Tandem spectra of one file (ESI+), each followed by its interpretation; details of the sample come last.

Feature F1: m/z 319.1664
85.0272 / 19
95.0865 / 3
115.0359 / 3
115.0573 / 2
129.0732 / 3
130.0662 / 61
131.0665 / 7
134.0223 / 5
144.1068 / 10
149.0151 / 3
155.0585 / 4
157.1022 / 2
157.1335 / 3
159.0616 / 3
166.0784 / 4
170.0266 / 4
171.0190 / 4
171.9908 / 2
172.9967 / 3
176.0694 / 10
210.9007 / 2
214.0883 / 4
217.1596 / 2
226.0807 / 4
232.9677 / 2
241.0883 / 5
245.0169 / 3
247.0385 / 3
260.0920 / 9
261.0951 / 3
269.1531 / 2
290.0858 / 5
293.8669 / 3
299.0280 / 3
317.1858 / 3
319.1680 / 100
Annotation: Tentatively C[N+](C)(C)CC(CC(=O)[O-])OC(=O)Cc1c[nH]c2ccccc12 (C17H22N2O4, [M+H]+). Confidence 0.58. It comes off at 3.8 min.
Annotated peaks: 319.1680: C17H23N2O4+ (precursor) | 260.0920: C14H14NO4+ (loss of C3H9N) | 176.0694: C10H10NO2+ (loss of C7H13NO2) | 157.1335: C8H17N2O+ (loss of C9H6O3) | 134.0223: C7H4NO2+ (loss of C10H19NO2) | 130.0662: C9H8N+ (loss of C8H15NO4) | 95.0865: C7H11+ | 85.0272: C4H5O2+
Ranked candidates for C17H22N2O4 [M+H]+: C[N+](C)(C)CC(CC(=O)[O-])OC(=O)Cc1c[nH]c2ccccc12 (0.58) | other (0.42)

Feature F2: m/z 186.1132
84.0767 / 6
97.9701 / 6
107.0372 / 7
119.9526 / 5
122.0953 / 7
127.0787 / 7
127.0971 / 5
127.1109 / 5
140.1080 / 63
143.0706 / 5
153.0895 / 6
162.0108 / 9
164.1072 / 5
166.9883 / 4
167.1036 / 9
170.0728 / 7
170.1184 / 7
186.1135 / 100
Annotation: C9H16NO3+; most likely C9H15NO3 as [M+H]+. No structure assigned. Confidence 0.76. It comes off at 3.8 min.
Annotated peaks: 186.1135: C9H16NO3+ (precursor) | 143.0706: C7H11O3+ (loss of C2H5N) | 140.1080: C8H14NO+ (loss of CH2O2) | 127.1109: C8H15O+ (loss of CHNO2) | 122.0953: C8H12N+ (loss of CH2O2 + H2O)

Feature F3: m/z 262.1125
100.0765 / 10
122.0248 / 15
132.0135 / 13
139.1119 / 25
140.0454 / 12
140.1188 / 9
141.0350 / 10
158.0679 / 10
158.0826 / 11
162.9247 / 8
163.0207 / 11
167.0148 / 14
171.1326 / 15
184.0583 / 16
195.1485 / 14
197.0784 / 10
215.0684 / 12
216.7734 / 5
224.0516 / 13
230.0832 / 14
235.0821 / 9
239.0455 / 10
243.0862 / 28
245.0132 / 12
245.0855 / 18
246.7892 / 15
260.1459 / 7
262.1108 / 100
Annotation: Neutral losses: NH3 to 245.0855. By mass alone: 100.0765 C5H10NO+. It comes off at 3.8 min.

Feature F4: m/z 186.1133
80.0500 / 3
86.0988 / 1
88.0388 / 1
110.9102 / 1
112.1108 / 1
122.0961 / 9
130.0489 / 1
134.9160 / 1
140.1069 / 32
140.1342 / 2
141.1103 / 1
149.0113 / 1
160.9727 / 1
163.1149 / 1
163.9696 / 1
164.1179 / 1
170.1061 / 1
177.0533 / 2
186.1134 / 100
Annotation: C9H16NO3+; most likely C9H15NO3 as [M+H]+. No structure assigned. Class: Carboxylic acids and derivatives. Confidence 0.88. It comes off at 3.9 min.
Annotated peaks: 186.1134: C9H16NO3+ (precursor) | 140.1069: C8H14NO+ (loss of CH2O2) | 122.0961: C8H12N+ (loss of CH2O2 + H2O) | 80.0500: C5H6N+ (loss of C4H10O3)

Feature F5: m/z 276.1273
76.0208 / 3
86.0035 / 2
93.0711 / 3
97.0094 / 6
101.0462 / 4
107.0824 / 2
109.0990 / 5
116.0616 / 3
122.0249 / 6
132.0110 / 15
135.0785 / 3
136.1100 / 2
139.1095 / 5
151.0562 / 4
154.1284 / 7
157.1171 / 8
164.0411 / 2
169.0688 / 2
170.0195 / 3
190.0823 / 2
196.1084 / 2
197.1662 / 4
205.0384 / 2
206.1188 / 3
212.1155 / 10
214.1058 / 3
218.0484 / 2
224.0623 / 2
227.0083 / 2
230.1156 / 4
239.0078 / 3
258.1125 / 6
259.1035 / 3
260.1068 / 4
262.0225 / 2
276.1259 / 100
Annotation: The ion is C12H22NO4S+. This scan alone may not settle the call. It comes off at 4.0 min.

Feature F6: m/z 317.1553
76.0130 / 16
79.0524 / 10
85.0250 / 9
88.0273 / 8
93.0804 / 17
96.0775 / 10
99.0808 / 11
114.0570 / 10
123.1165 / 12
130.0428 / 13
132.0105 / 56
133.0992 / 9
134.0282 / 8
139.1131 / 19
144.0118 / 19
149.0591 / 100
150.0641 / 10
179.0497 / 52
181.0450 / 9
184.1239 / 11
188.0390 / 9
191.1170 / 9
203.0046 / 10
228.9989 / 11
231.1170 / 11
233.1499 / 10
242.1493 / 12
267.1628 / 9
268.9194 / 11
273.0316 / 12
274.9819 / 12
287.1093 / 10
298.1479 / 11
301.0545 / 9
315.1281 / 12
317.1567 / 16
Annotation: By mass alone: 123.1165 C9H15+. It comes off at 4.0 min.

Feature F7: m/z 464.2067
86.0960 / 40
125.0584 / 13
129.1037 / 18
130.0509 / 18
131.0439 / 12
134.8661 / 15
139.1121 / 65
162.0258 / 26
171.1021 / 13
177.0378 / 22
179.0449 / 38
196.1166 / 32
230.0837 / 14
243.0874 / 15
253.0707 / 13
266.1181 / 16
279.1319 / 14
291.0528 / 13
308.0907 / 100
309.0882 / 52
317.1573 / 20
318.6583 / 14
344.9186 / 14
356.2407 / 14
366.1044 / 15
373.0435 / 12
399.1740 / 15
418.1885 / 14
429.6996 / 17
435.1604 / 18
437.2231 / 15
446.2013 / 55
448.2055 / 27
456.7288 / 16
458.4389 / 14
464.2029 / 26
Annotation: [M+H]+ of C19H33N3O8S; a weak lead is 4-hydroxynonenal glutathione, CCCCCC(O)C(CC=O)SCC(NC(=O)CCC(N)C(=O)O)C(=O)NCC(=O)O or something close to it. Confidence 0.58. It comes off at 4.1 min.
Annotated peaks: 464.2029: C19H34N3O8S+ (precursor) | 399.1740: C18H27N2O8+ (loss of CH7NS) | 317.1573: C15H25O7+ (loss of C4H9N3OS) | 308.0907: C10H18N3O6S+ (loss of C9H16O2) | 291.0528: C11H15O7S+ (loss of C8H19N3O) | 253.0707: C12H13O6+ | 243.0874: C11H15O6+ | 230.0837: C10H16NO3S+ | 179.0449: C8H7N2O3+ | 177.0378: C10H9OS+ | 171.1021: C9H15O3+ | 139.1121: C9H15O+ | 131.0439: C4H7N2O3+ | 130.0509: C5H8NO3+ | 86.0960: C5H12N+
Ranked candidates for C19H33N3O8S [M+H]+: GSHNA, CCCCCC1OC(O)CC1SCC(NC(=O)CCC(N)C(=O)O)C(=O)NCC(=O)O (0.30) | 4-hydroxynonenal glutathione, CCCCCC(O)C(CC=O)SCC(NC(=O)CCC(N)C(=O)O)C(=O)NCC(=O)O (0.11) | other (0.59)

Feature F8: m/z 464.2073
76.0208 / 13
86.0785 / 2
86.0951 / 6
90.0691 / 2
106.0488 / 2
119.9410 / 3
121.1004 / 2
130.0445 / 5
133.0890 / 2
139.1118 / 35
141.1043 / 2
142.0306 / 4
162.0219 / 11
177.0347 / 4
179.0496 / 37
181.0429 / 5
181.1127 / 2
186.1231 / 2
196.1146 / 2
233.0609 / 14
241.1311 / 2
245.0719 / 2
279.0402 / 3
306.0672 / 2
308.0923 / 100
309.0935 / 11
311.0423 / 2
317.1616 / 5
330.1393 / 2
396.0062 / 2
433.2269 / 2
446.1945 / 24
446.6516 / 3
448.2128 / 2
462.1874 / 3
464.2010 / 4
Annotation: Likely 4-hydroxynonenal glutathione, CCCCCC(O)C(CC=O)SCC(NC(=O)CCC(N)C(=O)O)C(=O)NCC(=O)O or a close isomer (C19H33N3O8S, [M+H]+). Class: Carboxylic acids and derivatives. Confidence 0.81. It comes off at 4.1 min.
Annotated peaks: 464.2010: C19H34N3O8S+ (precursor) | 446.1945: C19H32N3O7S+ (loss of H2O) | 181.0429: C8H9N2OS+ | 162.0219: C5H8NO3S+ | 139.1118: C9H15O+ | 86.0951: C5H12N+ | 76.0208: C2H6NS+
Ranked candidates for C19H33N3O8S [M+H]+: GSHNA, CCCCCC1OC(O)CC1SCC(NC(=O)CCC(N)C(=O)O)C(=O)NCC(=O)O (0.30) | 4-hydroxynonenal glutathione, CCCCCC(O)C(CC=O)SCC(NC(=O)CCC(N)C(=O)O)C(=O)NCC(=O)O (0.24) | other (0.46)

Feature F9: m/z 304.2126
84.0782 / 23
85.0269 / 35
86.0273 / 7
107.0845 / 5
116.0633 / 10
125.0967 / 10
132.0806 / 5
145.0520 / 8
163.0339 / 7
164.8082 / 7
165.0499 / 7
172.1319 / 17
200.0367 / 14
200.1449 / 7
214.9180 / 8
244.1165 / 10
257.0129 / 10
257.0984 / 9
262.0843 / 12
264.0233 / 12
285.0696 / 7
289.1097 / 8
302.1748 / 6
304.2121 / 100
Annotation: Tentative composition C15H30NO5+. This scan alone may not settle the call. It comes off at 4.1 min.

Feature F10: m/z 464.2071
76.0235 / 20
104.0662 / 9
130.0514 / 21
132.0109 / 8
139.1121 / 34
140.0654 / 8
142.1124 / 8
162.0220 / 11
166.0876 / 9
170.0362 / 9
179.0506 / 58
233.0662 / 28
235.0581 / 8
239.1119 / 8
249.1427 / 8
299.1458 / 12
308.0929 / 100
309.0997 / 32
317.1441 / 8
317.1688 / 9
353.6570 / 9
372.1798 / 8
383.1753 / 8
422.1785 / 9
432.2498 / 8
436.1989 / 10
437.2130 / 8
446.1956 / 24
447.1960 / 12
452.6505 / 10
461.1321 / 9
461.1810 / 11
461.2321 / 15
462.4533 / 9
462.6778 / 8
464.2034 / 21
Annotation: [M+H]+ of C19H33N3O8S; a weak lead is 4-hydroxynonenal glutathione, CCCCCC(O)C(CC=O)SCC(NC(=O)CCC(N)C(=O)O)C(=O)NCC(=O)O or something close to it. Confidence 0.64. It comes off at 4.1 min.
Annotated peaks: 464.2034: C19H34N3O8S+ (precursor) | 446.1956: C19H32N3O7S+ (loss of H2O) | 383.1753: C16H31O8S+ (loss of C3H3N3) | 372.1798: C13H30N3O7S+ (loss of C6H4O) | 309.0997: C12H21O7S+ (loss of C7H13N3O) | 299.1458: C10H23N2O8+ (loss of C9H11NS) | 233.0662: C9H13O7+ | 166.0876: C9H12NO2+ | 162.0220: C5H8NO3S+ | 139.1121: C9H15O+ | 132.0109: C4H6NO2S+
Ranked candidates for C19H33N3O8S [M+H]+: 4-hydroxynonenal glutathione, CCCCCC(O)C(CC=O)SCC(NC(=O)CCC(N)C(=O)O)C(=O)NCC(=O)O (0.45) | GSHNA, CCCCCC1OC(O)CC1SCC(NC(=O)CCC(N)C(=O)O)C(=O)NCC(=O)O (0.10) | other (0.45)

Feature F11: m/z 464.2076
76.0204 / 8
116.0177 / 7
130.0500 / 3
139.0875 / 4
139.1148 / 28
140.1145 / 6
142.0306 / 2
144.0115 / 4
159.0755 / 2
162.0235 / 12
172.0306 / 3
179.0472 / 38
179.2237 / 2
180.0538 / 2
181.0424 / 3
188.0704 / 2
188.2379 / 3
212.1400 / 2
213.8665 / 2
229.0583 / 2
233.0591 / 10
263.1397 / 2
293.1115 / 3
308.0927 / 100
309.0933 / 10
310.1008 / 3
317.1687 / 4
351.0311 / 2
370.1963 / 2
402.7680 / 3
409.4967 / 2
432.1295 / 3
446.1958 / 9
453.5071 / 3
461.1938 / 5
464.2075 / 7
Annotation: Likely 4-hydroxynonenal glutathione, CCCCCC(O)C(CC=O)SCC(NC(=O)CCC(N)C(=O)O)C(=O)NCC(=O)O or a close isomer (C19H33N3O8S, [M+H]+). Class: Carboxylic acids and derivatives. Confidence 0.81. It comes off at 4.1 min.
Annotated peaks: 464.2075: C19H34N3O8S+ (precursor) | 446.1958: C19H32N3O7S+ (loss of H2O) | 179.0472: C5H11N2O3S+ | 144.0115: C5H6NO2S+ | 139.0875: C7H11N2O+ | 116.0177: C4H6NOS+ | 76.0204: C2H6NS+
Ranked candidates for C19H33N3O8S [M+H]+: GSHNA, CCCCCC1OC(O)CC1SCC(NC(=O)CCC(N)C(=O)O)C(=O)NCC(=O)O (0.30) | 4-hydroxynonenal glutathione, CCCCCC(O)C(CC=O)SCC(NC(=O)CCC(N)C(=O)O)C(=O)NCC(=O)O (0.24) | other (0.46)

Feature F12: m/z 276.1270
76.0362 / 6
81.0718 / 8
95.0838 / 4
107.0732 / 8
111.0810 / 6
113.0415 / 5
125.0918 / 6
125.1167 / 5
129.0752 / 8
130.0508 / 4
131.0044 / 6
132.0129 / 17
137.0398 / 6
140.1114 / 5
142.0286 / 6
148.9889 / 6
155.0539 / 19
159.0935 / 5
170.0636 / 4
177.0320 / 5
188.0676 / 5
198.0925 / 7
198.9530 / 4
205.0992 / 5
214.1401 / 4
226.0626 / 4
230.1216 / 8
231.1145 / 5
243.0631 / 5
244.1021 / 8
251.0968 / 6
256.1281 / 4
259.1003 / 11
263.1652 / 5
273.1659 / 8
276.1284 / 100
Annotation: Neutral losses: NH3 to 259.1003, CH4O to 244.1021, CH2O2 to 230.1216. It comes off at 4.2 min.

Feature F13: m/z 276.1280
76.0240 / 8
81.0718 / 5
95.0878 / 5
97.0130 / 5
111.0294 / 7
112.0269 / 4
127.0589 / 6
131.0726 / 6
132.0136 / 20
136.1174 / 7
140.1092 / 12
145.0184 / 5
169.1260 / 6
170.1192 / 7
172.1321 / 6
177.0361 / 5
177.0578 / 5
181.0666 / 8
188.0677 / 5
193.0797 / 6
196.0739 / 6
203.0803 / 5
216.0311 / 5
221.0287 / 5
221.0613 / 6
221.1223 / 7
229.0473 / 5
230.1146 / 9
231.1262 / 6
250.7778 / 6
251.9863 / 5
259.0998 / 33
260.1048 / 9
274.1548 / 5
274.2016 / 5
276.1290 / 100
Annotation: Neutral losses: NH3 to 259.0998. It comes off at 4.2 min.

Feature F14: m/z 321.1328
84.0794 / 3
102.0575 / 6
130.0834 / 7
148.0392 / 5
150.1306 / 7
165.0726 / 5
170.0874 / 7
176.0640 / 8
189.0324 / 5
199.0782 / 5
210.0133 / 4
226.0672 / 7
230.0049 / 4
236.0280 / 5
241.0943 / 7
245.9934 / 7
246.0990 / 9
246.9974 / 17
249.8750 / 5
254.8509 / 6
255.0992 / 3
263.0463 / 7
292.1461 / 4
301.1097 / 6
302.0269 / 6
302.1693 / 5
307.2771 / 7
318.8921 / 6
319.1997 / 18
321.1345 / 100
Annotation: Neutral losses: C2H5NO2 to 246.0990. By mass alone: 84.0794 C5H10N+. It comes off at 4.3 min.

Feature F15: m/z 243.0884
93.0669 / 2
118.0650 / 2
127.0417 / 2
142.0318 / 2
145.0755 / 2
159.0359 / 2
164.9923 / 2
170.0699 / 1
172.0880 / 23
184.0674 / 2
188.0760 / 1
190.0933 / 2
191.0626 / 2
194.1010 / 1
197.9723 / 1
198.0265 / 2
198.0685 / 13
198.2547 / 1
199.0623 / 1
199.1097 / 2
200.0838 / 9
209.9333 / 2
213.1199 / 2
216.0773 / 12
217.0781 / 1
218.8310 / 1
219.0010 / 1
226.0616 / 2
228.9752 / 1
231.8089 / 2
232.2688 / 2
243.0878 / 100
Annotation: [M+H]+ of C12H10N4O2, probably lumichrome, Cc1cc2nc3[nH]c(=O)[nH]c(=O)c3nc2cc1C. Class: Pteridines and derivatives. Confidence 0.80. It comes off at 4.4 min.
Annotated peaks: 243.0878: C12H11N4O2+ (precursor) | 226.0616: C12H8N3O2+ (loss of NH3) | 216.0773: C11H10N3O2+ (loss of HCN) | 199.0623: C10H7N4O+ (loss of C2H4O) | 172.0880: C10H10N3+ (loss of C2HNO2) | 170.0699: C10H8N3+ (loss of C2H3NO2) | 145.0755: C9H9N2+ (loss of C3H2N2O2) | 118.0650: C8H8N+ (loss of C4H3N3O2)
Ranked candidates for C12H10N4O2 [M+H]+: lumichrome, Cc1cc2nc3[nH]c(=O)[nH]c(=O)c3nc2cc1C (0.80) | other (0.20)

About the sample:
Organism or sample type: Mus musculus
Acquired on: Bruker impact HD (Q-TOF)
Preparation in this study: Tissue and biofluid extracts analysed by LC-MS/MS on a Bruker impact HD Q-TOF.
Treatment: poly(I:C) (maternal immune stimulation)
Material: fetal liver
Time: embryonic day 17.5
Study: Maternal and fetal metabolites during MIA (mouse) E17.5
Tags: Microbiome, pregnancy, fetomaternal
MassIVE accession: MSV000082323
